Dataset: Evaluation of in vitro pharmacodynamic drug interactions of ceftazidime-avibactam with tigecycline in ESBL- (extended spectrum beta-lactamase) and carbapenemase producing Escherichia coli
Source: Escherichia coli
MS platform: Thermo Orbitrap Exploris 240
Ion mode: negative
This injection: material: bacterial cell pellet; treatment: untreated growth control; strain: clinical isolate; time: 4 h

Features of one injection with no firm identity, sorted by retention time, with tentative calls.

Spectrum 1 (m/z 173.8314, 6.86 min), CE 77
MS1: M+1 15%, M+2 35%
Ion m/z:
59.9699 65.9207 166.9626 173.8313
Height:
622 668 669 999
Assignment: Reads as inorganic or metal-containing ion. A better scan would help confirm this. Estimated probability 0.78.

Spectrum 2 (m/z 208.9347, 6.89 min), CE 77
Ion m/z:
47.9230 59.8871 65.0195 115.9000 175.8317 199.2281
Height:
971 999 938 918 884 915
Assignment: Reads as inorganic or metal-containing ion. Estimated probability 0.65.

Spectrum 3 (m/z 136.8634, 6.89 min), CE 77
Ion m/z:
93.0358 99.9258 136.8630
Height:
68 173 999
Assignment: Reads as inorganic or metal-containing ion. A better scan would help confirm this. Estimated probability 0.78. The spectrum may be mixed.

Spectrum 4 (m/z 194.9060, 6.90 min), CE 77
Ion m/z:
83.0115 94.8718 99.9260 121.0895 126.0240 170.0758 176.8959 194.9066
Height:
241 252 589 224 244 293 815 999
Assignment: Reads as inorganic or metal-containing ion. A better scan would help confirm this. Estimated probability 0.78.

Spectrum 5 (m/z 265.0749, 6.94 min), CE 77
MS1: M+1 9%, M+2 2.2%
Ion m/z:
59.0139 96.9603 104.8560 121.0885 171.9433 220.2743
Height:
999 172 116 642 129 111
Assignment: Tentative composition C10H17O6S-. A better scan would help confirm this. Estimated probability 0.78.

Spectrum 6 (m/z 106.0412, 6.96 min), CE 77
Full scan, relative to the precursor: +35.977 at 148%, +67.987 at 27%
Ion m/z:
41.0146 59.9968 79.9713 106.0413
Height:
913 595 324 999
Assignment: The ion is C5H4N3-.

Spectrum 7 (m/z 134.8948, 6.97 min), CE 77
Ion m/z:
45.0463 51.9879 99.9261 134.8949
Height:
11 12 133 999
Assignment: Reads as inorganic or metal-containing ion. A better scan would help confirm this. Estimated probability 0.78.

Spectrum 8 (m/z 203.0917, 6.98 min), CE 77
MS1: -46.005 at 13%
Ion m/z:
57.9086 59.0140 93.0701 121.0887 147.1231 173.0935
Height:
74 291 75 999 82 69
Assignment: Formula: undetermined. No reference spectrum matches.

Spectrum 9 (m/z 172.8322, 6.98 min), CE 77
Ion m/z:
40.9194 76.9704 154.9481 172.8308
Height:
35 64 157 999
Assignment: Reads as inorganic or metal-containing ion. A better scan would help confirm this. Estimated probability 0.78.

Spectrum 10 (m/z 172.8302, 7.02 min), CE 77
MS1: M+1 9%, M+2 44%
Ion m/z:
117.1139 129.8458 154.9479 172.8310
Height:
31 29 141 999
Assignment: Reads as inorganic or metal-containing ion. A better scan would help confirm this. Estimated probability 0.78.

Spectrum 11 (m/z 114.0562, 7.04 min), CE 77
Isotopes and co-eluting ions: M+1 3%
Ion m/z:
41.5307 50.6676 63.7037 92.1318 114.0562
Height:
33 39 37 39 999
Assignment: The ion is C5H8NO2-. A better scan would help confirm this.

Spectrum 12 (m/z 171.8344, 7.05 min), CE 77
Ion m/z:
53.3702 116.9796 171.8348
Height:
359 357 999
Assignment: Reads as inorganic or metal-containing ion. A better scan would help confirm this. Estimated probability 0.78.

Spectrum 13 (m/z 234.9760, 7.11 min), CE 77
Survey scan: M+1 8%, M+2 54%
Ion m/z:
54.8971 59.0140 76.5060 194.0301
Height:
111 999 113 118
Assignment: Reads as inorganic or metal-containing ion. A better scan would help confirm this. Estimated probability 0.78.

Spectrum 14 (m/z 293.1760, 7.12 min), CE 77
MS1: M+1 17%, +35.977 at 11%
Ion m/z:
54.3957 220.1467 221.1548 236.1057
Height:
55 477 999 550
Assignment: Likely formula C17H26O4 ([M-H]-, ion C17H25O4-). Estimated probability 0.98.
Ranked candidates for C17H26O4 [M-H]-: CC(C)(C)C1=CC(O)(CCC(=O)O)C=C(C(C)(C)C)C1=O: 0.36; CCOC(=O)C1=CC(O)(C(C)(C)C)C(=O)C(C(C)(C)C)=C1: 0.04; (3,5-ditert-butyl-4-hydroxyphenyl) 3-hydroxypropanoate, CC(C)(C)c1cc(OC(=O)CCO)cc(C(C)(C)C)c1O: 0.04; none of these: 0.56

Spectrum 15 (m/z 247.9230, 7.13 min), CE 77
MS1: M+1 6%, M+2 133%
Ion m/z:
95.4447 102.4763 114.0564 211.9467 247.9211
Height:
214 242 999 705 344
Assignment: Reads as inorganic or metal-containing ion. A better scan would help confirm this. Estimated probability 0.78.
